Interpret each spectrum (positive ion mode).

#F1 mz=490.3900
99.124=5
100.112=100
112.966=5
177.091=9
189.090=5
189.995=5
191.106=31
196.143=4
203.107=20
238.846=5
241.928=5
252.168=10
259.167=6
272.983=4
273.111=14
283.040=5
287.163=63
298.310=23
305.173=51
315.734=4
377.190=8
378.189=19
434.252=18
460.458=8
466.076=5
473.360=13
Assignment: Ranked ion formulas (unconfirmed): C30H52NO4+ (score 0.40, explains 53%). Low-mass fragments fit 100.112 C6H14N+. Eluted at 34.3 min.

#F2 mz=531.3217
213.030=4 <C9H10O4P+>
269.093=4
292.201=5
307.108=5 <C16H20O4P+>
363.164=26
419.197=100 <C23H32O5P+ loss of C8H16>
475.260=33 <C27H40O5P+ loss of C4H8>
Assignment: Best ion formula, uncertain: C31H48O5P+. Eluted at 34.4 min.

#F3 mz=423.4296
98.096=8 <C6H12N+>
99.092=94 <C5H11N2+>
109.101=3
112.076=4 <C6H10NO+>
123.117=21 <C9H15+>
140.143=73 <C9H18N+>
155.154=14 <C9H19N2+>
169.133=4
183.149=4 <C10H19N2O+>
284.294=3
350.341=6 <C23H44NO+ loss of C4H11N>
377.376=7 <C26H49O+ loss of CH6N2>
405.372=9
423.430=100 <C27H55N2O+ precursor>
Assignment: Tentatively N-(2,2,6,6-tetramethylpiperidin-4-yl)octadecanamide, CCCCCCCCCCCCCCCCCC(=O)NC1CC(C)(C)NC(C)(C)C1 or a related isomer (C27H54N2O, [M+H]+). Eluted at 34.4 min.
Chance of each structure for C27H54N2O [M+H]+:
  0.65 N-(2,2,6,6-tetramethylpiperidin-4-yl)octadecanamide, CCCCCCCCCCCCCCCCCC(=O)NC1CC(C)(C)NC(C)(C)C1
  0.35 other

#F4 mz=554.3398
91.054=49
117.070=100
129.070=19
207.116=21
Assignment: Ranked ion formulas (unconfirmed): C26H53NO9P+ (score 0.13, explains 97%). Low-mass fragments fit 129.070 C10H9+, 117.070 C9H9+, 91.054 C7H7+. Eluted at 34.5 min.

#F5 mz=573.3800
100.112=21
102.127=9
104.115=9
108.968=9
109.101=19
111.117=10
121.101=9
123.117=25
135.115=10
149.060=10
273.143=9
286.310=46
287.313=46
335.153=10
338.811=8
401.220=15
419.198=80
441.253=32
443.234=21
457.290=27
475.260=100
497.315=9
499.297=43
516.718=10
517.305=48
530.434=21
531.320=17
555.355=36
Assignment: Low-mass fragments fit 123.117 C9H15+, 121.101 C9H13+, 111.117 C8H15+, 109.101 C8H13+, 102.127 C6H16N+, 100.112 C6H14N+. Eluted at 34.5 min.

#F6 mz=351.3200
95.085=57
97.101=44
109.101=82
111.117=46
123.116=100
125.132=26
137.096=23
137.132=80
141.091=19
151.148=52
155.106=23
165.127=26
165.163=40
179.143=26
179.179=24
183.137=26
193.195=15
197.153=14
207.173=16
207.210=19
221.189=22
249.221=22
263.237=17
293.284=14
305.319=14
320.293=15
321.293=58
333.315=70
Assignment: Low-mass fragments fit 151.148 C11H19+, 137.132 C10H17+, 125.132 C9H17+, 123.116 C9H15+, 111.117 C8H15+, 109.101 C8H13+, 97.101 C7H13+, 95.085 C7H11+. Eluted at 34.6 min.

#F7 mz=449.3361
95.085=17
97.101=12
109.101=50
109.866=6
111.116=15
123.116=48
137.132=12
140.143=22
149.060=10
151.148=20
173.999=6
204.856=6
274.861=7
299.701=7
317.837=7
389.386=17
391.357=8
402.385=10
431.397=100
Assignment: Low-mass fragments fit 151.148 C11H19+, 140.143 C9H18N+, 137.132 C10H17+, 123.116 C9H15+, 111.116 C8H15+, 109.101 C8H13+, 97.101 C7H13+, 95.085 C7H11+. Eluted at 34.8 min.

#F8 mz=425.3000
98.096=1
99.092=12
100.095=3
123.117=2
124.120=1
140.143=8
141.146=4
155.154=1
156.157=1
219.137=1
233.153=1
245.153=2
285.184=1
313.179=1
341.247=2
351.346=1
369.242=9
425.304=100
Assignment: Low-mass fragments fit 155.154 C9H19N2+, 140.143 C9H18N+, 123.117 C9H15+, 99.092 C5H11N2+, 98.096 C6H12N+. Eluted at 34.9 min.

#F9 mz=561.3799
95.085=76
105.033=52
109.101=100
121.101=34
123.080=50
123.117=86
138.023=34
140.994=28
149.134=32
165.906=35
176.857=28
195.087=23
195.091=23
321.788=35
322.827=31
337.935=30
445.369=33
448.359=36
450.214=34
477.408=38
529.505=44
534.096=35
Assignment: Low-mass fragments fit 123.117 C9H15+, 123.080 C8H11O+, 121.101 C9H13+, 109.101 C8H13+, 95.085 C7H11+. Eluted at 35.0 min.

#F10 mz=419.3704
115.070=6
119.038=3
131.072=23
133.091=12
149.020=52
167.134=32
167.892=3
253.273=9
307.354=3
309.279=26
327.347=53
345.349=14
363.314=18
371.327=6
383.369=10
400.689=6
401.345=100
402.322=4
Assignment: Best ion formula, uncertain: C24H51O5+. A better scan would help confirm this. Much of the strong signal is not assigned to this ion. Eluted at 35.0 min.

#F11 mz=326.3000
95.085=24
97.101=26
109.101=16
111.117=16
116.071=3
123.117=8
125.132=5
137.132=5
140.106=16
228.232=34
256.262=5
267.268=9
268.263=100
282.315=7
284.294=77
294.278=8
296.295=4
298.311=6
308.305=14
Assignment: Low-mass fragments fit 123.117 C9H15+, 111.117 C8H15+, 109.101 C8H13+, 97.101 C7H13+, 95.085 C7H11+. Eluted at 35.1 min.

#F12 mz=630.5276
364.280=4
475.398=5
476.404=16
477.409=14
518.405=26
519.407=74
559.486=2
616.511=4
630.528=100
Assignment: Reads as inorganic or metal-containing ion. A better scan would help confirm this. Eluted at 35.2 min.

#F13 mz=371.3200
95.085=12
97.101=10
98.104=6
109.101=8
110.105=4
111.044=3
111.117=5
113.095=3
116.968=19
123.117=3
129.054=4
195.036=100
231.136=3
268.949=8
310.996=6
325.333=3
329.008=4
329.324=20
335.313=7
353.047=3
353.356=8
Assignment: Low-mass fragments fit 109.101 C8H13+, 97.101 C7H13+, 95.085 C7H11+. Eluted at 35.2 min.

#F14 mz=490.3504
95.086=45 <C7H11+>
100.112=18 <C6H14N+>
109.101=66 <C8H13+>
111.117=28 <C8H15+>
121.064=31 <C8H9O+>
121.102=20 <C9H13+>
123.080=27 <C8H11O+>
123.117=65 <C9H15+>
133.101=18 <C10H13+>
137.131=32 <C10H17+>
149.132=22 <C11H17+>
163.148=21 <C12H19+>
177.092=17
179.106=43 <C11H15O2+>
191.106=81 <C12H15O2+>
203.106=39 <C13H15O2+>
221.842=16
272.293=32 <C17H38NO+>
287.163=88 <C18H23O3+>
305.176=49 <C18H25O4+ loss of C11H23NO>
341.389=19
378.298=45 <C23H40NO3+ loss of C6H8O2>
431.384=76
432.385=36
433.404=22
434.252=55
472.306=37
472.455=100
Assignment: Best ion formula, uncertain: C29H48NO5+. A better scan would help confirm this. Eluted at 35.3 min.

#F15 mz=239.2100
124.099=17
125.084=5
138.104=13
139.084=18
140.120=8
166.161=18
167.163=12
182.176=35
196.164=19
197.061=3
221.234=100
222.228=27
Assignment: The ion is C14H27N2O+. A better scan would help confirm this. Much of the strong signal is not assigned to this ion. Eluted at 35.4 min.

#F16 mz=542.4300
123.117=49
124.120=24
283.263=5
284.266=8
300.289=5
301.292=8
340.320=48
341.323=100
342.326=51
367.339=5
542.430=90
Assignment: Best ion formula, uncertain: C31H58NO6+. What was isolated is the M+2 isotope of that ion. Eluted at 35.4 min.

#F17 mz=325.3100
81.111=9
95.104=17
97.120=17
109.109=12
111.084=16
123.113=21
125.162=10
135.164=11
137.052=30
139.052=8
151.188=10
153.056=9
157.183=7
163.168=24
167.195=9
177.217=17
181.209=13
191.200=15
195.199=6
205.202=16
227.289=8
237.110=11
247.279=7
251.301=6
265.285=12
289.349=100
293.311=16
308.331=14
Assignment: The ion is C21H41O2+. A better scan would help confirm this. Much of the strong signal is not assigned to this ion. Eluted at 35.4 min.

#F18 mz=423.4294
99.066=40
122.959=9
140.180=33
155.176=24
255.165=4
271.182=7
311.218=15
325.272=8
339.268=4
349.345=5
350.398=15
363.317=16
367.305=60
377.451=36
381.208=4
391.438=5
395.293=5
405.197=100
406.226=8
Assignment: Best ion formula, uncertain: C27H55N2O+. A better scan would help confirm this. Much of the strong signal is not assigned to this ion. Eluted at 35.5 min.

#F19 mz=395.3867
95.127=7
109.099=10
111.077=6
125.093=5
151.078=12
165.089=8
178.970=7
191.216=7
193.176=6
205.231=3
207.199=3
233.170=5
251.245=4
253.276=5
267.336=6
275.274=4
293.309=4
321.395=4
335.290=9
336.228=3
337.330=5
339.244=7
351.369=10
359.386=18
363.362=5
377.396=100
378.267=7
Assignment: The ion is C26H51O2+. A better scan would help confirm this. Much of the strong signal is not assigned to this ion. Eluted at 35.5 min.

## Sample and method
Sample origin: Homo sapiens
Instrument: LTQ Orbitrap Velos
Treatment: mock infection
Material: primary human airway epithelial cells
Method: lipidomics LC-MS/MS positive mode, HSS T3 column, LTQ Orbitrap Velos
Time: 48 h
Title: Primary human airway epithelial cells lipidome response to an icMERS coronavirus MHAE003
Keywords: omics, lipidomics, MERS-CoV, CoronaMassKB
